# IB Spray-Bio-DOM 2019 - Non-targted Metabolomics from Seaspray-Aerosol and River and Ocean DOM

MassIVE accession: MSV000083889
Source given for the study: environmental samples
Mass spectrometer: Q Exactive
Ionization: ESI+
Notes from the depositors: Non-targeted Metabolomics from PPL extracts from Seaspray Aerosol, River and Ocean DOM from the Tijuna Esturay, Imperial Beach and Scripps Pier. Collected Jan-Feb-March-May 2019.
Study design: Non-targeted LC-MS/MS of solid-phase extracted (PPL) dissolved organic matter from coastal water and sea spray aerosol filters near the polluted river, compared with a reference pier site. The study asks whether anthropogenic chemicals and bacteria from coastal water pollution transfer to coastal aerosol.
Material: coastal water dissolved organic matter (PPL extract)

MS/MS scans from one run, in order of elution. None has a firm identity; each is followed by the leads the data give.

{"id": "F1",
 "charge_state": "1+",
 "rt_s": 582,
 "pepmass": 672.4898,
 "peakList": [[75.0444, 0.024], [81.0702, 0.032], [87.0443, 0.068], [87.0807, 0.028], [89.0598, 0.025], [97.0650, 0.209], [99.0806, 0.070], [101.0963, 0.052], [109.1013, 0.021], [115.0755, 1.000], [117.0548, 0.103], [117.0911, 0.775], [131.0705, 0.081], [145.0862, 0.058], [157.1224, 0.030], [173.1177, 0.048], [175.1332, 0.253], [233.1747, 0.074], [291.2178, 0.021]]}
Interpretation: Likely formula C33H66O12 ([M+NH4]+, ion C33H70NO12+).
Structure candidates for C33H66O12 [M+NH4]+, most likely first: 13% CC(O)COC(C)COC(C)COC(C)COC(C)COC(C)COC(C)COC(C)COC(C)COC(C)COCC1CO1 (in silico); 87% not listed
Peaks: 87.0443 = C4H7O2+; 97.0650 = C6H9O+; 99.0806 = C6H11O+; 101.0963 = C6H13O+; 115.0755 = C6H11O2+; 117.0548 = C5H9O3+; 117.0911 = C6H13O2+; 131.0705 = C6H11O3+; 145.0862 = C7H13O3+; 173.1177 = C9H17O3+; 175.1332 = C9H19O3+; 233.1747 = C12H25O4+

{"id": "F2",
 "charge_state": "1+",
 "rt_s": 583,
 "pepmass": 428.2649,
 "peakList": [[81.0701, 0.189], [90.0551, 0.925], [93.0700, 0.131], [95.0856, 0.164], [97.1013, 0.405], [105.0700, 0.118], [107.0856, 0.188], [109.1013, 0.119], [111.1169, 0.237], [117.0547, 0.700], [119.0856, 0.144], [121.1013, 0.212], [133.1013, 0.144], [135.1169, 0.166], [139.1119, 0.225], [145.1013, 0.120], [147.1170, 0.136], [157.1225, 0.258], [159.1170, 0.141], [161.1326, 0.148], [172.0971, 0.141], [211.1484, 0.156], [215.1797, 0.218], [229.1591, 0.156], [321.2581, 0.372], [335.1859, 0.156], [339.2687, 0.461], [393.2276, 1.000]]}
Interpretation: Ion formula probably C22H38NO7+.
Peaks: 81.0701 = C6H9+; 93.0700 = C7H9+; 95.0856 = C7H11+; 97.1013 = C7H13+; 105.0700 = C8H9+; 107.0856 = C8H11+; 109.1013 = C8H13+; 111.1169 = C8H15+; 117.0547 = C5H9O3+; 119.0856 = C9H11+; 121.1013 = C9H13+; 133.1013 = C10H13+; 135.1169 = C10H15+; 139.1119 = C9H15O+; 145.1013 = C11H13+; 147.1170 = C11H15+; 157.1225 = C9H17O2+; 159.1170 = C12H15+; 161.1326 = C12H17+; 172.0971 = C8H14NO3+; 211.1484 = C16H19+; 215.1797 = C16H23+; 229.1591 = C16H21O+; 335.1859 = C19H27O5+; 393.2276 = C22H33O6+

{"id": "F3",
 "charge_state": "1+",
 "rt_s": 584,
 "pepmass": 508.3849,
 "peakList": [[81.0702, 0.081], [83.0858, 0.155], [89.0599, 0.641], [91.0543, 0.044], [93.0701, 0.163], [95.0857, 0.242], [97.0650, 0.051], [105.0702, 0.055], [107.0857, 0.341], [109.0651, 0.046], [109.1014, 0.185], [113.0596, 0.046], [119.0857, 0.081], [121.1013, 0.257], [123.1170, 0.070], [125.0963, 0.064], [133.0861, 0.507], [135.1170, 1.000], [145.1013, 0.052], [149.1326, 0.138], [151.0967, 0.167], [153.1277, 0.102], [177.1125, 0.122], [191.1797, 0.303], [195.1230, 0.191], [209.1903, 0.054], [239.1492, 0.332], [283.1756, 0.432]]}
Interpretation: Likely formula C26H50O8 ([M+NH4]+, ion C26H54NO8+).
Peaks: 81.0702 = C6H9+; 83.0858 = C6H11+; 89.0599 = C4H9O2+; 91.0543 = C7H7+; 93.0701 = C7H9+; 95.0857 = C7H11+; 97.0650 = C6H9O+; 105.0702 = C8H9+; 107.0857 = C8H11+; 109.0651 = C7H9O+; 109.1014 = C8H13+; 113.0596 = C6H9O2+; 119.0857 = C9H11+; 121.1013 = C9H13+; 123.1170 = C9H15+; 125.0963 = C8H13O+; 133.0861 = C6H13O3+; 135.1170 = C10H15+; 145.1013 = C11H13+; 149.1326 = C11H17+; 151.0967 = C6H15O4+; 153.1277 = C10H17O+; 177.1125 = C8H17O4+; 191.1797 = C14H23+; 195.1230 = C8H19O5+; 209.1903 = C14H25O+; 239.1492 = C10H23O6+; 283.1756 = C12H27O7+

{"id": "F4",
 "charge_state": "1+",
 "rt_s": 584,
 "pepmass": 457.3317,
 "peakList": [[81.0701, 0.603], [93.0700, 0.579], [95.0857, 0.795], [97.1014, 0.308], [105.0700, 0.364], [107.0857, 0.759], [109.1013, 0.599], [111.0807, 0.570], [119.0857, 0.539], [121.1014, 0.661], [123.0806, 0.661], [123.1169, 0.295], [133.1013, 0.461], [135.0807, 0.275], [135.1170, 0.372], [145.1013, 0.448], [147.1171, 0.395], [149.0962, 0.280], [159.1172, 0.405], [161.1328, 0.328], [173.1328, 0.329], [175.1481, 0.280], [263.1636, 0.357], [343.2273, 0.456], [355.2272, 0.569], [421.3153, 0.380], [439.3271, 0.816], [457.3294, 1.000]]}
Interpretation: The ion is C29H45O4+.
Peaks: 81.0701 = C6H9+; 93.0700 = C7H9+; 95.0857 = C7H11+; 97.1014 = C7H13+; 105.0700 = C8H9+; 107.0857 = C8H11+; 109.1013 = C8H13+; 111.0807 = C7H11O+; 119.0857 = C9H11+; 121.1014 = C9H13+; 123.0806 = C8H11O+; 123.1169 = C9H15+; 133.1013 = C10H13+; 135.0807 = C9H11O+; 135.1170 = C10H15+; 145.1013 = C11H13+; 147.1171 = C11H15+; 149.0962 = C10H13O+; 159.1172 = C12H15+; 161.1328 = C12H17+; 173.1328 = C13H17+; 175.1481 = C13H19+; 263.1636 = C16H23O3+; 343.2273 = C22H31O3+; 355.2272 = C23H31O3+; 457.3294 = C29H45O4+ precursor

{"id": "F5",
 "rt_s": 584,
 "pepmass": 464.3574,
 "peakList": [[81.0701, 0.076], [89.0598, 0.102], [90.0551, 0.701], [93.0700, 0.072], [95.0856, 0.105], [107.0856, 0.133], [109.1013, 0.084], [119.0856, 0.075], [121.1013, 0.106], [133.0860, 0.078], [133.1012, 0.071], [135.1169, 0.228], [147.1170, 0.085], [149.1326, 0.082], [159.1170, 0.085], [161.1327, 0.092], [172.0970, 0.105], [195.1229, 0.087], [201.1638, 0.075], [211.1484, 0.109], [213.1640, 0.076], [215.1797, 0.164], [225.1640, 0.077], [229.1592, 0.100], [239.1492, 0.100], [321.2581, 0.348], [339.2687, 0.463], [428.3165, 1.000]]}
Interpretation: Ion formula probably C24H50NO7+. A better scan would help confirm this.

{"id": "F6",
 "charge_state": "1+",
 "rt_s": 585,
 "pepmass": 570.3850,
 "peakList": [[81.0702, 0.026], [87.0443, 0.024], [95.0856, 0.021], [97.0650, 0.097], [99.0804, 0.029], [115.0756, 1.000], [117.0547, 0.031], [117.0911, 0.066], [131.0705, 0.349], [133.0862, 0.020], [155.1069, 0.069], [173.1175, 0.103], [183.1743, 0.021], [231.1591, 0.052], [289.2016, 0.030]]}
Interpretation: Likely formula C27H52O11 ([M+NH4]+, ion C27H56NO11+).
Peaks: 97.0650 = C6H9O+; 115.0756 = C6H11O2+; 117.0911 = C6H13O2+; 131.0705 = C6H11O3+; 155.1069 = C9H15O2+; 173.1175 = C9H17O3+; 231.1591 = C12H23O4+

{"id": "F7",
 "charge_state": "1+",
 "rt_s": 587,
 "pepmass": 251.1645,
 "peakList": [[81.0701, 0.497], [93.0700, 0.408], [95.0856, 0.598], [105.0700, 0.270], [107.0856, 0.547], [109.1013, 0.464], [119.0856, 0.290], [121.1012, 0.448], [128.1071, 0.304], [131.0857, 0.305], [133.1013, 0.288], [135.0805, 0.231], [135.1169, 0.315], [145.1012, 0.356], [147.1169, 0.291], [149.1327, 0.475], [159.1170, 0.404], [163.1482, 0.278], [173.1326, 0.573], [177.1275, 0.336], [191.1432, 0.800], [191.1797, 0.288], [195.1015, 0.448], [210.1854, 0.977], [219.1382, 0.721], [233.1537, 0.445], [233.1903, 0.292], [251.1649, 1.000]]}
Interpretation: The ion is C15H23O3+.
Peaks: 81.0701 = C6H9+; 93.0700 = C7H9+; 95.0856 = C7H11+; 105.0700 = C8H9+; 107.0856 = C8H11+; 109.1013 = C8H13+; 119.0856 = C9H11+; 121.1012 = C9H13+; 131.0857 = C10H11+; 133.1013 = C10H13+; 135.0805 = C9H11O+; 135.1169 = C10H15+; 145.1012 = C11H13+; 147.1169 = C11H15+; 149.1327 = C11H17+; 159.1170 = C12H15+; 163.1482 = C12H19+; 173.1326 = C13H17+; 177.1275 = C12H17O+; 191.1432 = C13H19O+; 195.1015 = C11H15O3+; 219.1382 = C14H19O2+; 233.1537 = C15H21O2+; 251.1649 = C15H23O3+ precursor

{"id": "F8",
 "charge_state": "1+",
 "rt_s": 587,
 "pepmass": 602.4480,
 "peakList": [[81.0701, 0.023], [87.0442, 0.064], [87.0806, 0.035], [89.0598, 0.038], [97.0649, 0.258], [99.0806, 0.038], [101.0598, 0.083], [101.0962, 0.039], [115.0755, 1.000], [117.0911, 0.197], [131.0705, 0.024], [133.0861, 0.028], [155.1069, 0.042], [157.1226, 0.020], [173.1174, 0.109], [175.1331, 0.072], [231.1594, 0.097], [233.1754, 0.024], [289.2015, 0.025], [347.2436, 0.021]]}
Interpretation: Likely formula C29H60O11 ([M+NH4]+, ion C29H64NO11+).
Structure candidates for C29H60O11 [M+NH4]+, most likely first: 6% CC(O)COC(C)COC(C)COC(C)COC(C)COC(C)COC(C)COC(C)COC(C)COCCO (in silico); 5% CC(CO)OCC(C)OCC(C)OCC(C)OCC(C)OCC(C)OCC(C)OCC(C)OCC(C)OCCO (in silico); 4% CCOCC(O)COC(C)COC(C)COC(C)COC(C)COC(C)COC(C)COC(C)COC(C)CO; 3% CC(O)COC(C)COC(C)COC(C)COC(C)COC(C)COC(C)COC(C)COC(C)COC(C)O (in silico); 82% not listed
Peaks: 87.0442 = C4H7O2+; 97.0649 = C6H9O+; 101.0598 = C5H9O2+; 115.0755 = C6H11O2+; 117.0911 = C6H13O2+; 155.1069 = C9H15O2+; 173.1174 = C9H17O3+; 175.1331 = C9H19O3+; 231.1594 = C12H23O4+

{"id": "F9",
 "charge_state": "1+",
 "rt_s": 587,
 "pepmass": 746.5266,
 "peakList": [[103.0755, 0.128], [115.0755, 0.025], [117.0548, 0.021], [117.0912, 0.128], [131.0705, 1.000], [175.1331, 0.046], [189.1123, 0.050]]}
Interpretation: Likely formula C36H72O14 ([M+NH4]+, ion C36H76NO14+).
Structure candidates for C36H72O14 [M+NH4]+, most likely first: 10% CC(O)COC(C)COC(C)COC(C)COC(C)COC(C)COC(C)COC(C)COC(C)COC(C)COC(C)COC(C)C(=O)O (in silico); 5% CC(O)COC(C)COC(C)COC(C)COC(C)COC(C)COC(C)COC(C)COC(C)COC(C)COC(C)COCCC(=O)O; 85% not listed
Peaks: 103.0755 = C5H11O2+; 117.0912 = C6H13O2+; 131.0705 = C6H11O3+; 175.1331 = C9H19O3+; 189.1123 = C9H17O4+

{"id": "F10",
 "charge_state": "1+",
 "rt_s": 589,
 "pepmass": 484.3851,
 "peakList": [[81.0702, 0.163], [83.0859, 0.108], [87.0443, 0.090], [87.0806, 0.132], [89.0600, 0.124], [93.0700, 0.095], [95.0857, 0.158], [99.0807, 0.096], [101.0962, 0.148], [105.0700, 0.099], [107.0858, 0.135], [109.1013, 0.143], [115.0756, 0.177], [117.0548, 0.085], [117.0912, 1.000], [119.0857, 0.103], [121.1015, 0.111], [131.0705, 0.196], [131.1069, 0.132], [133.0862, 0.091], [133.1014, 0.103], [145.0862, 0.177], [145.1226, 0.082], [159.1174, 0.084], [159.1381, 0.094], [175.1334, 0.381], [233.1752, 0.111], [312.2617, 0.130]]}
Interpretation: Likely formula C24H50O8 ([M+NH4]+, ion C24H54NO8+). Likely class: Organooxygen compounds. A better scan would help confirm this.
Structure candidates for C24H50O8 [M+NH4]+, most likely first: 40% CCCCCCCCCCOCCOCCOCCOCCOCCOCCOCCO; 60% not listed
Peaks: 81.0702 = C6H9+; 83.0859 = C6H11+; 87.0443 = C4H7O2+; 87.0806 = C5H11O+; 89.0600 = C4H9O2+; 93.0700 = C7H9+; 95.0857 = C7H11+; 99.0807 = C6H11O+; 101.0962 = C6H13O+; 105.0700 = C8H9+; 107.0858 = C8H11+; 109.1013 = C8H13+; 115.0756 = C6H11O2+; 117.0548 = C5H9O3+; 117.0912 = C6H13O2+; 119.0857 = C9H11+; 121.1015 = C9H13+; 131.0705 = C6H11O3+; 131.1069 = C7H15O2+; 133.0862 = C6H13O3+; 133.1014 = C10H13+; 145.0862 = C7H13O3+; 145.1226 = C8H17O2+; 159.1174 = C12H15+; 159.1381 = C9H19O2+; 175.1334 = C9H19O3+; 233.1752 = C12H25O4+

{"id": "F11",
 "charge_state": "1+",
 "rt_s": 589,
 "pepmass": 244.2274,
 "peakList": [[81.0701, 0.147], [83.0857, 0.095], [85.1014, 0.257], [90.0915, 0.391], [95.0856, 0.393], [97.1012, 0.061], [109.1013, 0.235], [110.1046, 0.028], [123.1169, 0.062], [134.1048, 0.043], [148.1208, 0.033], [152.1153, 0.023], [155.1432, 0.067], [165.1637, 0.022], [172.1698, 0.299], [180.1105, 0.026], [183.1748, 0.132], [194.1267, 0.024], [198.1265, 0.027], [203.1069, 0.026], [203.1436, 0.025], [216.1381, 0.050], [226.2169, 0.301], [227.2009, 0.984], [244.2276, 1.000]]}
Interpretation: Tentatively N-(3-hydroxypropyl)undecanamide, CCCCCCCCCCC(=O)NCCCO or a related isomer (C14H29NO2, [M+H]+). Likely class: Organonitrogen compounds.
Structure candidates for C14H29NO2 [M+H]+, most likely first: 30% N-lauroylethanolamine, CCCCCCCCCCCC(=O)NCCO; 11% N-(3-hydroxypropyl)undecanamide, CCCCCCCCCCC(=O)NCCCO; 5% 2-aminoethyl dodecanoate, CCCCCCCCCCCC(=O)OCCN; 54% not listed
Peaks: 81.0701 = C6H9+; 83.0857 = C6H11+; 85.1014 = C6H13+; 90.0915 = C4H12NO+; 95.0856 = C7H11+; 97.1012 = C7H13+; 109.1013 = C8H13+; 123.1169 = C9H15+; 155.1432 = C10H19O+; 172.1698 = C10H22NO+; 183.1748 = C12H23O+; 226.2169 = C14H28NO+; 227.2009 = C14H27O2+; 244.2276 = C14H30NO2+ precursor

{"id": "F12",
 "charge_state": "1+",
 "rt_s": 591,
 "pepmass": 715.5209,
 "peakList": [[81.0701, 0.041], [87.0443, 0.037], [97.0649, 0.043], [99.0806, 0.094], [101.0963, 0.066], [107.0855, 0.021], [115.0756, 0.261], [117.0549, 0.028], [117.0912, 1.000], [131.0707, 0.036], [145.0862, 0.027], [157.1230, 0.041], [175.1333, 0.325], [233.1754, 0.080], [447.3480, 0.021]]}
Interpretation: [M+H]+ of C36H74O13; best candidate, uncertain: PPG (12), CC(O)COC(C)COC(C)COC(C)COC(C)COC(C)COC(C)COC(C)COC(C)COC(C)COC(C)COC(C)CO. Likely class: Organooxygen compounds.
Structure candidates for C36H74O13 [M+H]+, most likely first: 68% PPG (12), CC(O)COC(C)COC(C)COC(C)COC(C)COC(C)COC(C)COC(C)COC(C)COC(C)COC(C)COC(C)CO; 32% not listed
Peaks: 81.0701 = C6H9+; 97.0649 = C6H9O+; 99.0806 = C6H11O+; 101.0963 = C6H13O+; 115.0756 = C6H11O2+; 117.0912 = C6H13O2+; 157.1230 = C9H17O2+; 175.1333 = C9H19O3+; 233.1754 = C12H25O4+

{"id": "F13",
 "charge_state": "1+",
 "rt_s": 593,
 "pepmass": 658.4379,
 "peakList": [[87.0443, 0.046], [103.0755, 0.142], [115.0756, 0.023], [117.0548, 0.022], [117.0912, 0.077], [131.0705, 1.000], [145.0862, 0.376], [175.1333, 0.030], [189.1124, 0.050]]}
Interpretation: Likely formula C31H60O13 ([M+NH4]+, ion C31H64NO13+). Likely class: Carboxylic acids and derivatives.
Peaks: 87.0443 = C4H7O2+; 103.0755 = C5H11O2+; 117.0912 = C6H13O2+; 131.0705 = C6H11O3+; 145.0862 = C7H13O3+; 189.1124 = C9H17O4+

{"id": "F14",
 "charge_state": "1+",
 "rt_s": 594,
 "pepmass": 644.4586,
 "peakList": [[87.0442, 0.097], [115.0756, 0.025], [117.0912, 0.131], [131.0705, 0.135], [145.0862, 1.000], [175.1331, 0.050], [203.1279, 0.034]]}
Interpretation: Likely formula C31H62O12 ([M+NH4]+, ion C31H66NO12+).
Peaks: 87.0442 = C4H7O2+; 117.0912 = C6H13O2+; 131.0705 = C6H11O3+; 145.0862 = C7H13O3+; 175.1331 = C9H19O3+

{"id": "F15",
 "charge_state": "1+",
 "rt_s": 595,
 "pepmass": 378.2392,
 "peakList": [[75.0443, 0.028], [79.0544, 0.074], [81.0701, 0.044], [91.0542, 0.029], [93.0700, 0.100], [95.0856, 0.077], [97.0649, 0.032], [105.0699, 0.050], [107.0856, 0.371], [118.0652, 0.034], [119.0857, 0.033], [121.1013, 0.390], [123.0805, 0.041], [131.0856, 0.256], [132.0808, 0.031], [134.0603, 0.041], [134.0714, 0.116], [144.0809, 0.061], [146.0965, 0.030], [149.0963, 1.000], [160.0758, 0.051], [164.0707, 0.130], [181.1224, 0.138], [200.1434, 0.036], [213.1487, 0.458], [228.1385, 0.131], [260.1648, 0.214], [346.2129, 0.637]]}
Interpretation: Ion formula probably C20H32N3O4+.
Peaks: 79.0544 = C6H7+; 81.0701 = C6H9+; 93.0700 = C7H9+; 95.0856 = C7H11+; 105.0699 = C8H9+; 107.0856 = C8H11+; 121.1013 = C9H13+; 123.0805 = C8H11O+; 131.0856 = C10H11+; 134.0603 = C8H8NO+; 134.0714 = C7H8N3+; 144.0809 = C10H10N+; 149.0963 = C10H13O+; 160.0758 = C10H10NO+; 164.0707 = C9H10NO2+; 181.1224 = C11H17O2+; 213.1487 = C12H21O3+; 228.1385 = C15H18NO+; 260.1648 = C16H22NO2+; 346.2129 = C19H28N3O3+
